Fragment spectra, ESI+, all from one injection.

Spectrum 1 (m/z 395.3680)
- 81.071 / 0.060
- 85.101 / 0.037 = C6H13+
- 97.100 / 0.023 = C7H13+
- 111.117 / 0.023 = C8H15+
- 119.085 / 0.036 = C9H11+
- 125.133 / 0.020
- 131.084 / 0.048
- 133.100 / 0.075 = C10H13+
- 145.100 / 0.141 = C11H13+
- 147.117 / 0.052 = C11H15+
- 159.118 / 0.126
- 161.131 / 0.026
- 173.132 / 0.035 = C13H17+
- 195.122 / 0.036
- 199.148 / 0.020 = C15H19+ (C14H28 lost)
- 213.167 / 0.032
- 377.325 / 0.027
- 395.369 / 1.000 = C29H47+ (precursor)
Assignment: Best ion formula, uncertain: C29H47+. Likely class: Steroids and steroid derivatives. Elutes at 411 s.
Chance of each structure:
- Ikshusterol, CCC(CCC(C)C1CCC2C3C(O)C=C4CC(O)CCC4(C)C3CCC12C)C(C)C as [M+H-2H2O]+: 19%
- Stigmast-4-ene-3,6-diol, CCC(CCC(C)C1CCC2C3CC(O)C4=CC(O)CCC4(C)C3CCC12C)C(C)C as [M+H-2H2O]+: 4%
- CCC(CCC(C)C1CCC2C3C=CC4=CC=CCC4(C)C3CCC12C)C(C)C as [M+H]+: 4%
- none of these: 73%

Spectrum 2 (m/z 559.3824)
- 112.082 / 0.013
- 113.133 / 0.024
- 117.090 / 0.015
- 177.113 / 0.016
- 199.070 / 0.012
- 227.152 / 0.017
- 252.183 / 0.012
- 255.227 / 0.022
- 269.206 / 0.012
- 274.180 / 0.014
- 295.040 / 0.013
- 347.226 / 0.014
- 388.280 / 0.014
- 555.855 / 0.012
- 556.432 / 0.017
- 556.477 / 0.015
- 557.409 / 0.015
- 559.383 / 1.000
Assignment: Best ion formula, uncertain: C28H56NaO9+. A better scan would help confirm this. Elutes at 406 s.

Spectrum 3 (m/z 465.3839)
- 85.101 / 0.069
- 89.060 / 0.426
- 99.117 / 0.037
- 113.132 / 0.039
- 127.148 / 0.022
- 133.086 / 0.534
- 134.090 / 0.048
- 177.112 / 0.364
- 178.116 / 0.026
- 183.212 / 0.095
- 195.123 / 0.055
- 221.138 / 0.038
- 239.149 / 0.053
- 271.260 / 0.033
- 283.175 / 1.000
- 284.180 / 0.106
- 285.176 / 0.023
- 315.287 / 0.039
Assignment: Low-mass fragments fit 133.086 C6H13O3+, 89.060 C4H9O2+, 85.101 C6H13+. Commonly read as 133.086 (polyethylene glycol unit), 89.060 (polyethylene glycol unit), though other structures fit. Elutes at 398 s.

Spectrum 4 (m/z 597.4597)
- 85.101 / 0.090 = C6H13+
- 89.060 / 0.535 = C4H9O2+
- 113.133 / 0.051 = C8H17+
- 117.091 / 0.068 = C6H13O2+
- 133.086 / 0.780 = C6H13O3+
- 177.113 / 0.519 = C8H17O4+
- 178.116 / 0.053
- 183.211 / 0.249 = C13H27+
- 221.139 / 0.168
- 239.148 / 0.056 = C10H23O6+
- 265.164 / 0.074 = C12H25O6+
- 271.263 / 0.124 = C17H35O2+
- 315.288 / 0.160 = C19H39O3+
- 327.199 / 0.081
- 371.228 / 0.087 = C16H35O9+
- 415.254 / 0.608 = C18H39O10+ (C13H26 lost)
- 416.257 / 0.161
- 597.458 / 1.000 = C31H65O10+ (precursor)
Assignment: Likely formula C31H64O10 ([M+H]+, ion C31H65O10+). Likely class: Organooxygen compounds. Elutes at 397 s.
Chance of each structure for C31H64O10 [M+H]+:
- CCCCCCCCCCCCCOCCOCCOCCOCCOCCOCCOCCOCCOCCO: 35%
- CCCCCCCCCCC(C)COCCOCCOCCOCCOCCOCCOCCOCCOCCO: 4%
- CC(C)CCCCCCCCCCOCCOCCOCCOCCOCCOCCOCCOCCOCCO: 4%
- CCCCCCCC(CCCCC)OCCOCCOCCOCCOCCOCCOCCOCCOCCO: 3%
- none of these: 54%

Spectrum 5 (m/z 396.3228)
- 85.101 / 0.045 = C6H13+
- 89.060 / 0.047
- 113.072 / 0.308
- 119.084 / 0.026
- 130.097 / 0.160 = C5H12N3O+
- 133.085 / 0.071
- 141.065 / 0.291 = C6H9N2O2+
- 142.068 / 0.037
- 151.099 / 0.028
- 158.092 / 0.852 = C6H12N3O2+
- 159.096 / 0.030
- 177.111 / 0.031
- 195.121 / 0.193
- 282.281 / 0.043
- 368.334 / 0.042
- 377.328 / 0.151
- 378.330 / 0.037
- 396.323 / 1.000 = C22H42N3O3+ (precursor)
Assignment: Best ion formula, uncertain: C22H42N3O3+. A better scan would help confirm this. Elutes at 399 s.

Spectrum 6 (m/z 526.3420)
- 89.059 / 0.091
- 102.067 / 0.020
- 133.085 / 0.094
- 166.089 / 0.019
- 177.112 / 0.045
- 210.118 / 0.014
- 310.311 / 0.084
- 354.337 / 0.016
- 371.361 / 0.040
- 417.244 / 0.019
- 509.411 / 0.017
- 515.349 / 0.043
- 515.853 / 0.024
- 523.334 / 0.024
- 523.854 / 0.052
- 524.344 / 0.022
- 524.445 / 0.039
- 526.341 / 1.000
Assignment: Low-mass fragments fit 89.059 C4H9O2+. Commonly read as 89.059 (polyethylene glycol unit), though other structures fit. Elutes at 412 s.

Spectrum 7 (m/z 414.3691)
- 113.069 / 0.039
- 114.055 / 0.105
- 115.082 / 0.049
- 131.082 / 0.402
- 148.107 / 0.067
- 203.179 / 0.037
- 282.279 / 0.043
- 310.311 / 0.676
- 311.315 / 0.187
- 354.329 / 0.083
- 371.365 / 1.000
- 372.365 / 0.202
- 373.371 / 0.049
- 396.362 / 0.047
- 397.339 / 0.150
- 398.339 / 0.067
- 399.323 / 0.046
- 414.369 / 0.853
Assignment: Ion formula C23H48N3O3+; adduct and structure open. A better scan would help confirm this. Elutes at 409 s.

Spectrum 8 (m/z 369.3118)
- 113.071 / 0.042 = C5H9N2O+
- 114.055 / 0.394 = C5H8NO2+
- 115.058 / 0.021
- 131.082 / 1.000 = C5H11N2O2+
- 132.084 / 0.055
- 369.312 / 0.807 = C21H41N2O3+ (precursor)
Assignment: Likely formula C21H40N2O3 ([M+H]+, ion C21H41N2O3+). Elutes at 401 s.
Chance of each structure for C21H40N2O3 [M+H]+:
- CCCCCCCCCCCCCCCC(=O)NCCN1CCOC1=O (in silico): 19%
- none of these: 81%

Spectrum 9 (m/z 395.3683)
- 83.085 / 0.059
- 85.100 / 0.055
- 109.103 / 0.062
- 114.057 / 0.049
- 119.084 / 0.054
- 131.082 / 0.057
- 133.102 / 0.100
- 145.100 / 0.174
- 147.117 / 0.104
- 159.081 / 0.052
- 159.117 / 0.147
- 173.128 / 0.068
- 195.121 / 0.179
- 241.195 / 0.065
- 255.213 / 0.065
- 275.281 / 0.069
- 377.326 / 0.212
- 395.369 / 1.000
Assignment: Ion formula C29H47+; adduct and structure open. A better scan would help confirm this. Elutes at 410 s.

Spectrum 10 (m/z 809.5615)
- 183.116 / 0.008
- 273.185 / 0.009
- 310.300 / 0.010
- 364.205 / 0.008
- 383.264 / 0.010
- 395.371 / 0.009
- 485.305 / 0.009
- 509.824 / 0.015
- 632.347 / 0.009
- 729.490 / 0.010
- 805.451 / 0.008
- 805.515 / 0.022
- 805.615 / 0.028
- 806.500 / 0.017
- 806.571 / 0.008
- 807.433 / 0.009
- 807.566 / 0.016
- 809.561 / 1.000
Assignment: Best ion formula, uncertain: C40H82NaO14+. This ion alone may not settle the call. Elutes at 411 s.

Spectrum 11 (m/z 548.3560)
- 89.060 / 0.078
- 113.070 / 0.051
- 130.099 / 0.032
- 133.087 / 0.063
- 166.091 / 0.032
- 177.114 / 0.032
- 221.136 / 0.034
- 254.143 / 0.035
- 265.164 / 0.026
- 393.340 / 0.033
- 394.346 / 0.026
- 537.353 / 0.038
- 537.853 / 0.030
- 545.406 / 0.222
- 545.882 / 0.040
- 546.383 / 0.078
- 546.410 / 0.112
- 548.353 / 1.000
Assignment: Low-mass fragments fit 89.060 C4H9O2+. Commonly read as 89.060 (polyethylene glycol unit), though other structures fit. Elutes at 411 s.

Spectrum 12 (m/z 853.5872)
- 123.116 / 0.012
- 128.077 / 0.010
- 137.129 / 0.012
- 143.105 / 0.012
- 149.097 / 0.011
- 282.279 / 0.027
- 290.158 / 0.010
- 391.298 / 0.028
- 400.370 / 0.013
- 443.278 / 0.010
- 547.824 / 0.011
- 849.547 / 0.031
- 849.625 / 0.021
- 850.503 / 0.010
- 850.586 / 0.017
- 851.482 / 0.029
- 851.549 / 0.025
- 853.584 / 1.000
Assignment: Best ion formula, uncertain: C42H86NaO15+. This ion alone may not settle the call. Elutes at 410 s.

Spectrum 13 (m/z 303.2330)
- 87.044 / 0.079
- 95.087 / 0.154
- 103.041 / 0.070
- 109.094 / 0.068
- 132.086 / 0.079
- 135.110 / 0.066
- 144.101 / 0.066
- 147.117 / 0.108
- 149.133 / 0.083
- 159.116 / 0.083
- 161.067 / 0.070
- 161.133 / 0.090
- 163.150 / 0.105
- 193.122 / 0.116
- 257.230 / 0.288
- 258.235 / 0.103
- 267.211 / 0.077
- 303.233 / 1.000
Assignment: Best ion formula, uncertain: C20H31O2+. Elutes at 406 s.

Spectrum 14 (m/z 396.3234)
- 85.101 / 0.026
- 89.058 / 0.035
- 113.069 / 0.231
- 130.098 / 0.232 = C5H12N3O+
- 131.102 / 0.022
- 133.085 / 0.089
- 141.067 / 0.436 = C6H9N2O2+
- 142.073 / 0.036
- 145.101 / 0.027
- 158.092 / 0.946 = C6H12N3O2+
- 159.095 / 0.115
- 195.122 / 0.167
- 282.274 / 0.056
- 368.323 / 0.024
- 377.328 / 0.144
- 378.331 / 0.045
- 379.331 / 0.029
- 396.322 / 1.000 = C22H42N3O3+ (precursor)
Assignment: Best ion formula, uncertain: C22H42N3O3+. A better scan would help confirm this. Elutes at 397 s.

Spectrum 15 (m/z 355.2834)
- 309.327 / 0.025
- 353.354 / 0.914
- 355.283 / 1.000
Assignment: Best ion formula, uncertain: C21H39O4+. A better scan would help confirm this. Elutes at 404 s.

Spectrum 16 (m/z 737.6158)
- 114.055 / 0.125 = C5H8NO2+
- 131.081 / 0.440 = C5H11N2O2+
- 132.085 / 0.026
- 369.312 / 1.000 = C21H41N2O3+
- 370.315 / 0.251
- 371.318 / 0.029
Assignment: Best ion formula, uncertain: C42H81N4O6+. Elutes at 402 s.

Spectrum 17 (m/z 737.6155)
- 114.055 / 0.097 = C5H8NO2+
- 131.082 / 0.375 = C5H11N2O2+
- 132.083 / 0.025
- 369.312 / 1.000 = C21H41N2O3+
- 370.315 / 0.267
- 371.318 / 0.030
Assignment: Best ion formula, uncertain: C42H81N4O6+. Elutes at 401 s.

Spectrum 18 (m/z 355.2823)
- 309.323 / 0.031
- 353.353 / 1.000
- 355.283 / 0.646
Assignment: Best ion formula, uncertain: C21H39O4+. A better scan would help confirm this. Much of the strong signal is not assigned to this ion. Elutes at 403 s.

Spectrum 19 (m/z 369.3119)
- 113.071 / 0.043 = C5H9N2O+
- 114.055 / 0.380 = C5H8NO2+
- 131.082 / 1.000 = C5H11N2O2+
- 132.085 / 0.054
- 369.312 / 0.827 = C21H41N2O3+ (precursor)
Assignment: Likely formula C21H40N2O3 ([M+H]+, ion C21H41N2O3+). Elutes at 402 s.
Chance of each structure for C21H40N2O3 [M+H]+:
- CCCCCCCCCCCCCCCC(=O)NCCN1CCOC1=O (in silico): 19%
- none of these: 81%

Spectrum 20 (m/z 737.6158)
- 114.055 / 0.067 = C5H8NO2+
- 131.081 / 0.271 = C5H11N2O2+
- 369.312 / 1.000 = C21H41N2O3+
- 370.315 / 0.255
- 371.318 / 0.030
Assignment: Best ion formula, uncertain: C42H81N4O6+. Elutes at 402 s.

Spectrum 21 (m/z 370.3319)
- 88.076 / 0.174 = C4H10NO+
- 106.086 / 0.672 = C4H12NO2+
- 107.090 / 0.023
- 113.069 / 0.026
- 114.057 / 0.015
- 130.097 / 0.025
- 132.076 / 0.014
- 282.271 / 0.016
- 309.279 / 0.103 = C20H37O2+ (C2H7NO lost)
- 310.281 / 0.016
- 327.301 / 0.026
- 352.320 / 0.044 = C22H42NO2+ (H2O lost)
- 368.327 / 0.050
- 370.332 / 1.000
Assignment: A weak lead: FA 18:1 amide of diethanolamine, C22H43NO3, [M+H]+. Elutes at 397 s.

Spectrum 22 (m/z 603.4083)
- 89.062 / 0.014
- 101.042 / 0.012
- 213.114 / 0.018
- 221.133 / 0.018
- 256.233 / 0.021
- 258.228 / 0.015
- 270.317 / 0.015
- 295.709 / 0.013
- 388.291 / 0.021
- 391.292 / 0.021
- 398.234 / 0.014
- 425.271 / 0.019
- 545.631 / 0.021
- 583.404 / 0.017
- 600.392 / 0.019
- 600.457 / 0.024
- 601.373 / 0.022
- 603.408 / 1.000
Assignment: Best ion formula, uncertain: C30H60NaO10+. This ion alone may not settle the call. Elutes at 404 s.

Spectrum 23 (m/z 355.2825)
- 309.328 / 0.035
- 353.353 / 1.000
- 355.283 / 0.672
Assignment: Best ion formula, uncertain: C21H39O4+. A better scan would help confirm this. Elutes at 403 s.

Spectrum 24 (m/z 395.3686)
- 83.086 / 0.042 = C6H11+
- 85.101 / 0.039 = C6H13+
- 97.100 / 0.044 = C7H13+
- 109.102 / 0.054 = C8H13+
- 111.118 / 0.034
- 123.118 / 0.033
- 131.084 / 0.070 = C10H11+
- 133.101 / 0.063 = C10H13+
- 145.101 / 0.128 = C11H13+
- 147.117 / 0.047 = C11H15+
- 159.117 / 0.130 = C12H15+
- 173.132 / 0.043 = C13H17+
- 195.123 / 0.094
- 201.162 / 0.033
- 241.195 / 0.033 = C18H25+ (C11H22 lost)
- 255.211 / 0.076 = C19H27+ (C10H20 lost)
- 377.325 / 0.066
- 395.369 / 1.000 = C29H47+ (precursor)
Assignment: Best ion formula, uncertain: C29H47+. A better scan would help confirm this. Elutes at 410 s.

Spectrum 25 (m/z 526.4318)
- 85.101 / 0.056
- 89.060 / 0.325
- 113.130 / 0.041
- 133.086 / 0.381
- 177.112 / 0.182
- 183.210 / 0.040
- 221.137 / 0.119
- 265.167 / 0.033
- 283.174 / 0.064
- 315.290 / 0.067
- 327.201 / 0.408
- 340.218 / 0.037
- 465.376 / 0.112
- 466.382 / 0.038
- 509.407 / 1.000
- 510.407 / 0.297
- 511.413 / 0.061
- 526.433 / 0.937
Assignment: Likely formula C27H56O8 ([M+NH4]+, ion C27H60NO8+). Elutes at 398 s.
